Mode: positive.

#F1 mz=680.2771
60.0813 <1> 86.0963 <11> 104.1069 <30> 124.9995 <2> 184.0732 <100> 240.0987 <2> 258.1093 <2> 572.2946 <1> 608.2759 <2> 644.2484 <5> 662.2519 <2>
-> Small ions: 104.1069 C5H14NO+, 86.0963 C5H12N+. Possible markers: 104.1069 (choline). Retention 13.3 min.

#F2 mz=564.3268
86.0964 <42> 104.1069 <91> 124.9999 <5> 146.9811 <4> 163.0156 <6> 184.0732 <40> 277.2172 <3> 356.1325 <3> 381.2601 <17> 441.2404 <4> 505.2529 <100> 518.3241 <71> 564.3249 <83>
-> Best ion formula, uncertain: C25H52NNaO9P+. Another ion of the same compound would help confirm this. Retention 13.2 min.
Peak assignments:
  564.3249 C25H52NNaO9P+ (precursor)
  505.2529 C22H43NaO9P+ loss of C3H9N
  441.2404 C23H38O6P+
  381.2601 C20H38NaO5+
  104.1069 C5H14NO+
  86.0964 C5H12N+

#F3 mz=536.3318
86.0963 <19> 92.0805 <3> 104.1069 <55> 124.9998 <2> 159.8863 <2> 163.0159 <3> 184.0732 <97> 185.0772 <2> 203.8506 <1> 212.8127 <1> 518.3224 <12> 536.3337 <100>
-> A weak lead: LPC 18:2;O, C26H50NO8P, [M+H]+. Retention 13.3 min.
Peak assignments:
  536.3337 C26H51NO8P+ (precursor)
  518.3224 C26H49NO7P+ loss of H2O
  184.0732 C5H15NO4P+
  104.1069 C5H14NO+
  86.0963 C5H12N+

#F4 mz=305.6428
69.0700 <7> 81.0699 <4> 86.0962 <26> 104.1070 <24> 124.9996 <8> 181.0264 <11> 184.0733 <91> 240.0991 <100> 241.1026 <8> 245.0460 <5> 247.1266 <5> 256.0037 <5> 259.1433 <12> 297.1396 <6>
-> Small ions: 104.1070 C5H14NO+, 86.0962 C5H12N+, 69.0700 C5H9+. Possible markers: 104.1070 (choline). Retention 13.4 min.

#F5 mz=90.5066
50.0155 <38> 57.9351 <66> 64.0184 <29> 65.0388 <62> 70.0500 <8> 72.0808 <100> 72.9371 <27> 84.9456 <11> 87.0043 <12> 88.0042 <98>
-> No confident match or formula. Retention 13.3 min.

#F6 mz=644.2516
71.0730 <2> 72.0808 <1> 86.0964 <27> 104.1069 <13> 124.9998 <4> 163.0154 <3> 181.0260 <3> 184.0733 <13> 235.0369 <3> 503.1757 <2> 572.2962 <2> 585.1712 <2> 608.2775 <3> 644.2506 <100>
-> Small ions: 104.1069 C5H14NO+, 86.0964 C5H12N+. Possible markers: 104.1069 (choline). Tentative formulas, best first: C27H43NNaO15+, score 0.27. Retention 13.4 min.

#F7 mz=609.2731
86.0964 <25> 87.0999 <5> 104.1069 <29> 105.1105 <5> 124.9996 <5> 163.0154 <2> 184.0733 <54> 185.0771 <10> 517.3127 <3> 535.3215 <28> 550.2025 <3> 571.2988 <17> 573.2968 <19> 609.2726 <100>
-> Losses from the precursor: HCl to 573.2968. Small ions: 104.1069 C5H14NO+, 86.0964 C5H12N+. Possible markers: 104.1069 (choline). Retention 13.4 min.

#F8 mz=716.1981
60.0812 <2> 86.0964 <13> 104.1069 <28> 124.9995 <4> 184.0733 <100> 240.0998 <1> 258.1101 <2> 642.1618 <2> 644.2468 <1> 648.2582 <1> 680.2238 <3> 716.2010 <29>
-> Small ions: 104.1069 C5H14NO+, 86.0964 C5H12N+. Possible markers: 104.1069 (choline). Retention 13.4 min.

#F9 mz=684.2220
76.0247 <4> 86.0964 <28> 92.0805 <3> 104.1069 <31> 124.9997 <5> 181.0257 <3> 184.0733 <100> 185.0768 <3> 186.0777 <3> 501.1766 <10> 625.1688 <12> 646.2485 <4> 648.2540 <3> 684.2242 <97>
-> Small ions: 104.1069 C5H14NO+, 86.0964 C5H12N+. Possible markers: 104.1069 (choline). Retention 13.4 min.

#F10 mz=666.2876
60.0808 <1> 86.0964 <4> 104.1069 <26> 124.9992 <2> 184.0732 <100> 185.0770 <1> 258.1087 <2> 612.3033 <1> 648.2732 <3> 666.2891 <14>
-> Small ions: 104.1069 C5H14NO+. Possible markers: 104.1069 (choline). Retention 13.3 min.

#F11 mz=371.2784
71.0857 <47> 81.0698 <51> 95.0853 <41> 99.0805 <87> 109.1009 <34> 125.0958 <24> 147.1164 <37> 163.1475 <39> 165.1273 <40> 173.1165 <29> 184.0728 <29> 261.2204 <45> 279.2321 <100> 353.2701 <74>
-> A weak lead: MG 18:2;O, C21H38O5, [M+H]+. Retention 13.3 min.
Peak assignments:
  279.2321 C18H31O2+ loss of C3H8O3
  261.2204 C18H29O+
  184.0728 C9H12O4+•
  173.1165 C9H17O3+
  165.1273 C11H17O+
  163.1475 C12H19+
  147.1164 C11H15+
  125.0958 C8H13O+
  109.1009 C8H13+
  99.0805 C6H11O+
  95.0853 C7H11+
  81.0698 C6H9+
  71.0857 C5H11+

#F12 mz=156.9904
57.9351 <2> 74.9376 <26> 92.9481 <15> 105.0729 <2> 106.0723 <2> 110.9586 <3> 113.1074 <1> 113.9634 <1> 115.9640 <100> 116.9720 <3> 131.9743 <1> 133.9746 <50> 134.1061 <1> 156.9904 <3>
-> Likely inorganic or metal-containing ion. Retention 13.3 min.

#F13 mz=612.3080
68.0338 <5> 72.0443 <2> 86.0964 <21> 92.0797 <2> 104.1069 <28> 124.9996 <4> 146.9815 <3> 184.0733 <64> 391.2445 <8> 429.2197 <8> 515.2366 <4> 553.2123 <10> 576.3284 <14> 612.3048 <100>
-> Small ions: 104.1069 C5H14NO+, 86.0964 C5H12N+. Possible markers: 104.1069 (choline). Retention 13.2 min.

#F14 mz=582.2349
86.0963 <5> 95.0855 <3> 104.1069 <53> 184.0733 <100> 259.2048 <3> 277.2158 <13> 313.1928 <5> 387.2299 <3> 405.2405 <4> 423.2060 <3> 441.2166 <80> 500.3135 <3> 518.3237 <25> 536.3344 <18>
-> Losses from the precursor: C2H8NO4P to 441.2166. Small ions: 104.1069 C5H14NO+. Possible markers: 104.1069 (choline). Retention 13.3 min.

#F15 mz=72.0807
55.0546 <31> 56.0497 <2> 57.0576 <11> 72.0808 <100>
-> C4H10N+; most likely C4H9N as [M+H]+. No structure assigned. Retention 13.4 min.
Ranked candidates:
  Pyrrolidine, C1CCNC1 as [M+H]+, p=0.38
  1-amino-2-methylpropan-2-ol, CC(C)(O)CN as [M+H-H2O]+, p=0.05
  other, p=0.57
Peak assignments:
  72.0808 C4H10N+ (precursor)
  56.0497 C3H6N+ loss of CH4
  55.0546 C4H7+ loss of NH3

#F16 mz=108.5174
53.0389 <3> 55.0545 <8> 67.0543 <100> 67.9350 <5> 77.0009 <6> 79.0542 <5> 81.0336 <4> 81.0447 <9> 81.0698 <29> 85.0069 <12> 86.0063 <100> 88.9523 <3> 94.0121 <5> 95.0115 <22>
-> Not annotated. Retention 13.3 min.

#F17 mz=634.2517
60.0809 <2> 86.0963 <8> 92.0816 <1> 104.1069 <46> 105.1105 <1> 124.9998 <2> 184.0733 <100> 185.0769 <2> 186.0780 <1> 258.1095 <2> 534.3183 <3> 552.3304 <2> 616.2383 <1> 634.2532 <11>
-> Small ions: 104.1069 C5H14NO+, 86.0963 C5H12N+. Possible markers: 104.1069 (choline). Tentative formulas, best first: C35H37N3NaO7+, score 0.46; C32H41KN3O8+, score 0.16. Retention 13.4 min.

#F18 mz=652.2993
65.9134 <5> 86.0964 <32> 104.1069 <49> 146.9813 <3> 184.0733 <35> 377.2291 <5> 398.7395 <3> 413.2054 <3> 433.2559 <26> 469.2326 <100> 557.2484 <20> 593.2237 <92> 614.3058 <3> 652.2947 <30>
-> Small ions: 104.1069 C5H14NO+, 86.0964 C5H12N+. Possible markers: 104.1069 (choline). Retention 13.2 min.

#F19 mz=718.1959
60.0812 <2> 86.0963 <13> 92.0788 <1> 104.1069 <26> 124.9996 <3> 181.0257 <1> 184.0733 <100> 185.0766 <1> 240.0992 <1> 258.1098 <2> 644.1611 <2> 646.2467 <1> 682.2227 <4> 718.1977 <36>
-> Small ions: 104.1069 C5H14NO+, 86.0963 C5H12N+. Possible markers: 104.1069 (choline). Retention 13.4 min.

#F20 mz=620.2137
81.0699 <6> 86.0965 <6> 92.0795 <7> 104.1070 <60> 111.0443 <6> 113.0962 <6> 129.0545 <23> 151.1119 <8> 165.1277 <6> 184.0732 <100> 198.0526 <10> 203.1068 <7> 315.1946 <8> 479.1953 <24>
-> Losses from the precursor: C2H8NO4P to 479.1953. Small ions: 165.1277 C11H17O+, 151.1119 C10H15O+, 129.0545 C6H9O3+, 113.0962 C7H13O+, 111.0443 C6H7O2+, 104.1070 C5H14NO+, 86.0965 C5H12N+, 81.0699 C6H9+. Possible markers: 104.1070 (choline). Retention 13.4 min.

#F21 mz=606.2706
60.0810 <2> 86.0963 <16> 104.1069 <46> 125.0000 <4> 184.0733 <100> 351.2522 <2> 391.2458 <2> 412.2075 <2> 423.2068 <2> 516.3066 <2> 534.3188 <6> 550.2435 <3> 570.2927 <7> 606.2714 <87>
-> Small ions: 104.1069 C5H14NO+, 86.0963 C5H12N+. Possible markers: 104.1069 (choline). Retention 13.3 min.

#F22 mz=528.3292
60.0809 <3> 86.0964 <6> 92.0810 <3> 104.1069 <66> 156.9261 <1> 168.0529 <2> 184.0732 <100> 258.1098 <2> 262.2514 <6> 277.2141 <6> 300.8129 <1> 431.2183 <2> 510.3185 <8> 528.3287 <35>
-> A weak lead: LPC 16:0;O2, C24H50NO9P, [M+H]+. Retention 13.2 min.
Peak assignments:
  528.3287 C24H51NO9P+ (precursor)
  510.3185 C24H49NO8P+ loss of H2O
  184.0732 C5H15NO4P+
  104.1069 C5H14NO+
  86.0964 C5H12N+

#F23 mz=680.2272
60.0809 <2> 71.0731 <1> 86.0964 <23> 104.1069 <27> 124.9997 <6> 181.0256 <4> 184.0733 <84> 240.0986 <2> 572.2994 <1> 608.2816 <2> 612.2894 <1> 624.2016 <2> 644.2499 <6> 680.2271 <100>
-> Small ions: 104.1069 C5H14NO+, 86.0964 C5H12N+. Possible markers: 104.1069 (choline). Retention 13.4 min.

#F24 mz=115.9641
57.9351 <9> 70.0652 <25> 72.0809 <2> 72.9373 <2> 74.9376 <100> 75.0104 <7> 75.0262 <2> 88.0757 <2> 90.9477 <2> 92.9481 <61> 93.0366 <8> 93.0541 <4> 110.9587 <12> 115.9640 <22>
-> Likely inorganic or metal-containing ion. Retention 13.3 min.

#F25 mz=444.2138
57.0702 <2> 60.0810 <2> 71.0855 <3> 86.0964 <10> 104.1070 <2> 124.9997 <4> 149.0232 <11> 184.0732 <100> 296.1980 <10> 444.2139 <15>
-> Tentative formulas, best first: C21H35NO7P+, score 0.76; C26H31NNaO4+, score 0.12. Top candidate: [M+H]+ of C21H34NO7P. Under C21H35NO7P+: peaks explained: 296.1980 C13H31NO4P+, 184.0732 C5H15NO4P+, 149.0232 C8H5O3+, 86.0964 C5H12N+. Retention 13.3 min.

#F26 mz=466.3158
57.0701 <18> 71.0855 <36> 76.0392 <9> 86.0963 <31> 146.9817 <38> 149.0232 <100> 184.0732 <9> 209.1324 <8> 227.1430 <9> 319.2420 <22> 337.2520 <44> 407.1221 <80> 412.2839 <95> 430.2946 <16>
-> Best ion formula, uncertain: C26H44NO6+. Retention 13.3 min.
Peak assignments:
  430.2946 C26H40NO4+ loss of 2 H2O
  412.2839 C26H38NO3+ loss of 3 H2O
  337.2520 C24H33O+
  319.2420 C24H31+
  227.1430 C16H19O+
  209.1324 C16H17+
  149.0232 C8H5O3+
  71.0855 C5H11+
  57.0701 C4H9+

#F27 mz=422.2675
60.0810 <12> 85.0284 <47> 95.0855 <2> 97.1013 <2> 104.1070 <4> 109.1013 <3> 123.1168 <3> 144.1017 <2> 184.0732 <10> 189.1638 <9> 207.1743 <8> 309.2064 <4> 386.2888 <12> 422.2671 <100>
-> Small ions: 144.1017 C7H14NO2+, 123.1168 C9H15+, 109.1013 C8H13+, 104.1070 C5H14NO+, 97.1013 C7H13+, 85.0284 C4H5O2+, 60.0810 C3H10N+. Possible markers: 85.0284 (the acylcarnitine marker). Tentative formulas, best first: C19H40N3O5S+, score 0.15. Retention 13.4 min.

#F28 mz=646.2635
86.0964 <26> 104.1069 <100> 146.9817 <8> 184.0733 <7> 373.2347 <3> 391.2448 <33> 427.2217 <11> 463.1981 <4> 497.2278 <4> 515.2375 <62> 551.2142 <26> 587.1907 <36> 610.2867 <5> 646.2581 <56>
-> Losses from the precursor: C3H9N to 587.1907. Small ions: 104.1069 C5H14NO+, 86.0964 C5H12N+. Possible markers: 104.1069 (choline). Retention 13.4 min.

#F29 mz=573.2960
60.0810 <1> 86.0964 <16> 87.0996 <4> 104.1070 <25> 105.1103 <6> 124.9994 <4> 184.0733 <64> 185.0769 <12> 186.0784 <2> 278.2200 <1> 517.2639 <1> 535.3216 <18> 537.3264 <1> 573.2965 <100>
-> Small ions: 104.1070 C5H14NO+, 86.0964 C5H12N+. Possible markers: 104.1070 (choline). Tentative formulas, best first: C34H41N2O6+, score 0.10. Retention 13.4 min.

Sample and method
Organism: Homo sapiens
This injection: method: LC-MS/MS positive, data-dependent MS2 setting IE1; material: serum (reference material SRM 971)
Dataset: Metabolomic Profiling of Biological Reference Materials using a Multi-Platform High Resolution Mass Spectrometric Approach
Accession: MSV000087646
